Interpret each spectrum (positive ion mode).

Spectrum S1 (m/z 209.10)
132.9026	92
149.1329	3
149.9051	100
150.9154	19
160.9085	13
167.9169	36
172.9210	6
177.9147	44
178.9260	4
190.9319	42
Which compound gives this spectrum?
Reads as inorganic or metal-containing ion. RT 11.9 min.

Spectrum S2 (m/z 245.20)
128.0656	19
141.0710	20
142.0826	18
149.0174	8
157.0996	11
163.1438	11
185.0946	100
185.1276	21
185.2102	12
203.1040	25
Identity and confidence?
Reads as inorganic or metal-containing ion. This scan alone may not settle the call. RT 11.9 min.

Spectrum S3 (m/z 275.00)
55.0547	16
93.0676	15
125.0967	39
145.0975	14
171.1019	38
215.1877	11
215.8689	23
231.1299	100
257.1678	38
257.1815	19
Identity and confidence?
Formula: undetermined. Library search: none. RT 11.9 min.

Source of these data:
Sample origin: Mus musculus
Instrument: ABI Sciex 5600 TripleTOF
Study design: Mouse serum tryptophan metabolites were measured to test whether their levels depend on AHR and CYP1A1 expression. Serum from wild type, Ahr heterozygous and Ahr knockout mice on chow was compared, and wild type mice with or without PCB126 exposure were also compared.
This injection: genotype: Ahr knockout (Ahr-/-); treatment: none (chow diet); material: serum; chromatography: Reversed phase; ACQUITY UPLC BEH C18 (100 x 2.1mm,1.7um)
Title: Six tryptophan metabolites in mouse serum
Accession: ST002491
